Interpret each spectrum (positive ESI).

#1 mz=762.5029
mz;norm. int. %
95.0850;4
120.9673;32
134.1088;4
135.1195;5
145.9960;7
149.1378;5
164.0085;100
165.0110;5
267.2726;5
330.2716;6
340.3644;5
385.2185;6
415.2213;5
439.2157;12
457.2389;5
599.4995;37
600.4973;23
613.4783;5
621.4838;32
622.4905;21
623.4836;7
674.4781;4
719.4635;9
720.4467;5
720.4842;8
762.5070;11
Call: C41H74NNaO8P+; most likely C41H74NO8P as [M+Na]+. No structure assigned. Likely class: Glycerophospholipids. Confidence 0.87. Retention 11.0 min.
Peaks: m/z 95.0850 C7H11+; m/z 164.0085 C2H8NNaO4P+; m/z 439.2157 C22H34NO6P+•; m/z 457.2389 C23H38O7P+; m/z 621.4838 C39H66NaO4+; m/z 719.4635 C39H69NaO8P+ (C2H5N lost); m/z 762.5070 precursor

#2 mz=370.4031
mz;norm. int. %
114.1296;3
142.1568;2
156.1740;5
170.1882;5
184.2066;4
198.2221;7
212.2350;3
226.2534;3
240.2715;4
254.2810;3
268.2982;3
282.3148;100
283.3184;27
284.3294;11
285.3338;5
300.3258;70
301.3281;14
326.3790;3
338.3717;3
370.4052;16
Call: Best ion formula, uncertain: C24H52NO+. A better scan would help confirm this. Confidence 0.80. Retention 11.4 min.
Peaks: m/z 198.2221 C13H28N+; m/z 282.3148 C19H40N+ (C5H12O lost); m/z 300.3258 C19H42NO+ (C5H10 lost); m/z 370.4052 precursor

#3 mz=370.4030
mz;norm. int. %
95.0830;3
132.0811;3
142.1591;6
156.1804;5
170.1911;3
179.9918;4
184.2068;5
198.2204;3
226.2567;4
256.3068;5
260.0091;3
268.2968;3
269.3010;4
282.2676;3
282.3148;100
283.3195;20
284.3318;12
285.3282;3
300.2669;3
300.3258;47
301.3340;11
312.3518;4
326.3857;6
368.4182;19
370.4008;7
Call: Best ion formula, uncertain: C24H52NO+. A better scan would help confirm this. Confidence 0.82. Retention 11.3 min.
Peaks: m/z 142.1591 C9H20N+; m/z 184.2068 C12H26N+; m/z 282.3148 C19H40N+ (C5H12O lost); m/z 284.3318 C19H42N+ (C5H10O lost); m/z 300.3258 C19H42NO+ (C5H10 lost)

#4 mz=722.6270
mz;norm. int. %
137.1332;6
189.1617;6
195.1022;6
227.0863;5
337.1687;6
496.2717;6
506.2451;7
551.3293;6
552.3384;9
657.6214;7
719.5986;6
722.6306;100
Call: Best ion formula, uncertain: C42H85NNaO6+. Another ion of the same compound would help confirm this. Retention 11.5 min.

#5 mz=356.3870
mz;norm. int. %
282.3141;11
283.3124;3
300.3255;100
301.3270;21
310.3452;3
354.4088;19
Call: Losses from the precursor: C4H8 to 300.3255. Candidate ion formulas, none certain: C23H50NO+ (score 0.32, explains 37%). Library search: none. Retention 10.9 min.

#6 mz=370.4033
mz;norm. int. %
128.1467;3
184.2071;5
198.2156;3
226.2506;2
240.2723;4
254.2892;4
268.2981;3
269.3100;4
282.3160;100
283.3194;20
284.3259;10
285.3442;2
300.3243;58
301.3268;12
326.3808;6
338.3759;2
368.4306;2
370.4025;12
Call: Best ion formula, uncertain: C24H52NO+. A better scan would help confirm this. Confidence 0.83. Retention 11.3 min.
Peaks: m/z 184.2071 C12H26N+; m/z 282.3160 C19H40N+ (C5H12O lost); m/z 326.3808 C22H48N+ (C2H4O lost); m/z 370.4025 precursor

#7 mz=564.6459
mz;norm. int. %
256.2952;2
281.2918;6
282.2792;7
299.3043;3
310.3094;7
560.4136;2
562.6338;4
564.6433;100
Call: Best ion formula, uncertain: C39H82N+. A better scan would help confirm this. Retention 11.6 min.

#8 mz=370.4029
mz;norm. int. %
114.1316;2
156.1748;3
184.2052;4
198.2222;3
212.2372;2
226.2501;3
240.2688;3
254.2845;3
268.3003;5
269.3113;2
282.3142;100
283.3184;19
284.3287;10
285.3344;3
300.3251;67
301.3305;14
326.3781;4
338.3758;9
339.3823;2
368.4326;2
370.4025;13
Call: Best ion formula, uncertain: C24H52NO+. A better scan would help confirm this. Retention 11.4 min.

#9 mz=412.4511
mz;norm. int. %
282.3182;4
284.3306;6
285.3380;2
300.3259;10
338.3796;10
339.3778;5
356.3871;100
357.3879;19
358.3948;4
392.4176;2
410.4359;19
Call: Best ion formula, uncertain: C27H58NO+. A better scan would help confirm this. Retention 10.7 min.

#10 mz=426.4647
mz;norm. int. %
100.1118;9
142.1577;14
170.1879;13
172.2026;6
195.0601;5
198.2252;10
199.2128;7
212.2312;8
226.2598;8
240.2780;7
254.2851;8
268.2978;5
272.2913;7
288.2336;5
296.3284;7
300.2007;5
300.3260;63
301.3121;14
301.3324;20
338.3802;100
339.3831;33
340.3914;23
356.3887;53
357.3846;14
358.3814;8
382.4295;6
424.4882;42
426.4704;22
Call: Best ion formula, uncertain: C28H60NO+. A better scan would help confirm this. Confidence 0.82. Retention 11.6 min.
Peaks: m/z 100.1118 C6H14N+; m/z 254.2851 C17H36N+; m/z 300.3260 C19H42NO+; m/z 338.3802 C23H48N+ (C5H12O lost); m/z 356.3887 C23H50NO+ (C5H10 lost); m/z 426.4704 precursor

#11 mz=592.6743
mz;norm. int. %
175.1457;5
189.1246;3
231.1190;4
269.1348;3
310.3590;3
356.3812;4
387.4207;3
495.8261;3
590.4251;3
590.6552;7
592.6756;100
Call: Best ion formula, uncertain: C41H86N+. A better scan would help confirm this. Retention 11.6 min.

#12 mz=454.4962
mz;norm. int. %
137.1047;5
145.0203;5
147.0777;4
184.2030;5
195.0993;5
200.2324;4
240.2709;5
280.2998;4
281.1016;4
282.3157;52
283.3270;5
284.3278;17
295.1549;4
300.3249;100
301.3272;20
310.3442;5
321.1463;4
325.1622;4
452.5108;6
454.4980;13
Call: Best ion formula, uncertain: C30H64NO+. A better scan would help confirm this. Retention 10.8 min.

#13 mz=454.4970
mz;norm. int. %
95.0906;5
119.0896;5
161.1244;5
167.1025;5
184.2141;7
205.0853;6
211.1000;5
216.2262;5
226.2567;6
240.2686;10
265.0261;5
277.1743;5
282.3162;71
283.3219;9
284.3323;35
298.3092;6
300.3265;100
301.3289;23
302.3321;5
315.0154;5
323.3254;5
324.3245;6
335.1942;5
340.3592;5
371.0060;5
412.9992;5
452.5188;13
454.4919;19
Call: Best ion formula, uncertain: C30H64NO+. A better scan would help confirm this. Confidence 0.76. Retention 10.7 min.
Peaks: m/z 240.2686 C16H34N+; m/z 282.3162 C19H40N+; m/z 284.3323 C19H42N+; m/z 300.3265 C19H42NO+; m/z 340.3592 C22H46NO+

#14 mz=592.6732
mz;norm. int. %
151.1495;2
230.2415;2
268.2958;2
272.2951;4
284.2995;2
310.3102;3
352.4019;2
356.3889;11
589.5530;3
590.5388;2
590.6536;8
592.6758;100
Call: Best ion formula, uncertain: C41H86N+. A better scan would help confirm this. Retention 11.6 min.

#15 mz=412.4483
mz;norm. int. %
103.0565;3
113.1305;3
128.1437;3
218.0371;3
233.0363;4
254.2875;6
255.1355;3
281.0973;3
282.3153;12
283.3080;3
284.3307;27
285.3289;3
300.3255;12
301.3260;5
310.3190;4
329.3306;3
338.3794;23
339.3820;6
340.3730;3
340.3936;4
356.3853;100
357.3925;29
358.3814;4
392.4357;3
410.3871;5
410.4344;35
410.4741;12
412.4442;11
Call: Best ion formula, uncertain: C27H58NO+. A better scan would help confirm this. Retention 10.7 min.

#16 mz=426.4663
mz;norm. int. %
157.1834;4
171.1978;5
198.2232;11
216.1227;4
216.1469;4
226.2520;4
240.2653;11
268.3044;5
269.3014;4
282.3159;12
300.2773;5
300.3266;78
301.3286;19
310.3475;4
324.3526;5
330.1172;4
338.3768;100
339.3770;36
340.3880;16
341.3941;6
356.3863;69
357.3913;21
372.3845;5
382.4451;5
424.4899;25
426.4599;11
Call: Best ion formula, uncertain: C28H60NO+. A better scan would help confirm this. Retention 11.6 min.

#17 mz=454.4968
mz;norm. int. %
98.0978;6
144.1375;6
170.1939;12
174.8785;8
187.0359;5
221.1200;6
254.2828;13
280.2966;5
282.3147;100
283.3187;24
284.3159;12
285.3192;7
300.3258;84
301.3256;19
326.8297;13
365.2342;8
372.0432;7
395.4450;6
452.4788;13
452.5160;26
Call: Best ion formula, uncertain: C30H64NO+. Confidence 0.64. Retention 10.7 min.
Peaks: m/z 98.0978 C6H12N+; m/z 282.3147 C19H40N+; m/z 300.3258 C19H42NO+

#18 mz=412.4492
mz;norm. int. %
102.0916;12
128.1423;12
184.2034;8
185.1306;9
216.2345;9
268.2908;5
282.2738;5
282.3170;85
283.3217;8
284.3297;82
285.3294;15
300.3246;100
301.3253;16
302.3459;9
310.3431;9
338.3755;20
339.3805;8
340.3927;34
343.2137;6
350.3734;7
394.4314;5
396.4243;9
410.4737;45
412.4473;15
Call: Best ion formula, uncertain: C27H58NO+. A better scan would help confirm this. Retention 10.4 min.

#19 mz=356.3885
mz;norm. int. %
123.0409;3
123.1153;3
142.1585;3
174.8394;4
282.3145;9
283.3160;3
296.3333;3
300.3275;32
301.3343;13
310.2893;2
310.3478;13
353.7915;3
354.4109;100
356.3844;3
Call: Losses from the precursor: C2H6O to 310.3478, C4H8 to 300.3275. Formula: undetermined. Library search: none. Retention 11.1 min.

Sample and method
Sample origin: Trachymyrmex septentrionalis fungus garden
Mass spectrometer: maXis
This injection: method: C18 reversed phase, ESI positive, maXis Q-TOF; extract: dichloromethane:methanol 2:1; material: fungus garden
Title: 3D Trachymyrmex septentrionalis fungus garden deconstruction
